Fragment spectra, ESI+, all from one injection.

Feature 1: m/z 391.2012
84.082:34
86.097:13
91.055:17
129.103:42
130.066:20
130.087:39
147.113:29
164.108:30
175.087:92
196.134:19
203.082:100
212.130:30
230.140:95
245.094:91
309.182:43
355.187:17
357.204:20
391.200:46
Likely formula C19H26N4O5 ([M+H]+, ion C19H27N4O5+). Elutes at 0.8 min.
Structure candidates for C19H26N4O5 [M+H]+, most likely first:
NCCCCC(NC(=O)CC1NC(=O)C(Cc2ccccc2)NC1=O)C(=O)O (in silico) 0.15
none of these 0.85
Peaks:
391.200: C19H27N4O5+ (precursor)
309.182: C16H25N2O4+ (loss of C3H2N2O)
245.094: C13H13N2O3+
230.140: C11H20NO4+
212.130: C11H18NO3+
203.082: C11H11N2O2+
196.134: C11H18NO2+
175.087: C10H11N2O+
164.108: C10H14NO+
147.113: C6H15N2O2+
130.087: C6H12NO2+
130.066: C9H8N+
129.103: C6H13N2O+
91.055: C7H7+
86.097: C5H12N+
84.082: C5H10N+

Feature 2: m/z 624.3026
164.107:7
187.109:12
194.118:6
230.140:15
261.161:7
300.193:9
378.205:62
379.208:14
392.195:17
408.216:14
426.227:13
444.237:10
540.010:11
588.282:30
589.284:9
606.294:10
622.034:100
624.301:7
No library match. No confident formula. Losses from the precursor: H2O to 606.294, 2 H2O to 588.282, C6H12O6 to 444.237. Elutes at 0.9 min.

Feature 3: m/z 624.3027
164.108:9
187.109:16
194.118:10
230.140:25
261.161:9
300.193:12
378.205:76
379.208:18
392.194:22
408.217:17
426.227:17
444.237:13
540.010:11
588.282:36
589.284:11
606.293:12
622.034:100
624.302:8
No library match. No confident formula. Losses from the precursor: H2O to 606.293, 2 H2O to 588.282, C6H12O6 to 444.237, C12H20O10 to 300.193. Elutes at 0.9 min.

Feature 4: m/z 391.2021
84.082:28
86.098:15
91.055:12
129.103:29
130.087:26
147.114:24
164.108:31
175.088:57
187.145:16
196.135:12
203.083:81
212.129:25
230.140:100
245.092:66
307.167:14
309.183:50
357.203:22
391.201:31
Likely formula C19H26N4O5 ([M+H]+, ion C19H27N4O5+). Elutes at 0.9 min.
Structure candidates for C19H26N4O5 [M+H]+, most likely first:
NCCCCC(NC(=O)CC1NC(=O)C(Cc2ccccc2)NC1=O)C(=O)O (in silico) 0.15
none of these 0.85
Peaks:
391.201: C19H27N4O5+ (precursor)
309.183: C16H25N2O4+ (loss of C3H2N2O)
307.167: C16H23N2O4+ (loss of C3H4N2O)
245.092: C13H13N2O3+
230.140: C11H20NO4+
212.129: C11H18NO3+
203.083: C11H11N2O2+
196.135: C11H18NO2+
187.145: C9H19N2O2+
175.088: C10H11N2O+
164.108: C10H14NO+
147.114: C6H15N2O2+
130.087: C6H12NO2+
129.103: C6H13N2O+
91.055: C7H7+
86.098: C5H12N+
84.082: C5H10N+

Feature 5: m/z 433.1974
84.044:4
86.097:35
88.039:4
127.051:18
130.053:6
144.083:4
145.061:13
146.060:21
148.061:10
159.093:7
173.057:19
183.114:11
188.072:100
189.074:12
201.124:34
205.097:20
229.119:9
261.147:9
Tentative composition C17H29N4O9+. A better scan would help confirm this. Elutes at 0.9 min.
Structure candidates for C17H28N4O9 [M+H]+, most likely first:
CC(C)CC(NC(=O)C(CC(=O)O)NC(=O)CN)C(=O)NC(CCC(=O)O)C(=O)O (in silico) 0.10
none of these 0.90
Peaks:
229.119: C10H17N2O4+
205.097: C11H13N2O2+
201.124: C9H17N2O3+
188.072: C11H10NO2+
183.114: C9H15N2O2+
173.057: C6H9N2O4+
159.093: C10H11N2+
148.061: C5H10NO4+
146.060: C9H8NO+
145.061: C5H9N2O3+
144.083: C10H10N+
127.051: C5H7N2O2+
86.097: C5H12N+
84.044: C4H6NO+

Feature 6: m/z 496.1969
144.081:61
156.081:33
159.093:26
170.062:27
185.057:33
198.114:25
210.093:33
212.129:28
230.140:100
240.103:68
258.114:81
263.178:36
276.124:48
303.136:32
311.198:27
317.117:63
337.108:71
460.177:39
Tentative composition C22H30N3O10+. Elutes at 0.9 min.
Peaks:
460.177: C22H26N3O8+ (loss of 2 H2O)
337.108: C20H17O5+
276.124: C15H18NO4+
258.114: C15H16NO3+
240.103: C15H14NO2+
230.140: C11H20NO4+
212.129: C11H18NO3+
210.093: C14H12NO+
198.114: C10H16NO3+
185.057: C7H9N2O4+
170.062: C11H8NO+
159.093: C10H11N2+
156.081: C11H10N+
144.081: C10H10N+

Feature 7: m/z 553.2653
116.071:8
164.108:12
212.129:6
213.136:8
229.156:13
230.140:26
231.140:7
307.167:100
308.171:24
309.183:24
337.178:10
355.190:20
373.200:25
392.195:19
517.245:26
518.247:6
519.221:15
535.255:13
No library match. No confident formula. Losses from the precursor: H2O to 535.255, 2 H2O to 517.245, C6H12O6 to 373.200, C12H20O10 to 229.156. By mass alone: 116.071 C5H10NO2+. Elutes at 1.0 min.

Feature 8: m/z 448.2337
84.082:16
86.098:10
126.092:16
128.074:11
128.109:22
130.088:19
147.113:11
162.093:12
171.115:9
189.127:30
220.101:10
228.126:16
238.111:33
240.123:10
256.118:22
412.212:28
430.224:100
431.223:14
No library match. No confident formula. Losses from the precursor: H2O to 430.224, 2 H2O to 412.212. By mass alone: 86.098 C5H12N+, 84.082 C5H10N+. Often a marker: 84.082 (lysine or pipecolate immonium); isomers are possible. Elutes at 1.1 min.

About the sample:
Source: Homo sapiens
Acquired on: maXis
Preparation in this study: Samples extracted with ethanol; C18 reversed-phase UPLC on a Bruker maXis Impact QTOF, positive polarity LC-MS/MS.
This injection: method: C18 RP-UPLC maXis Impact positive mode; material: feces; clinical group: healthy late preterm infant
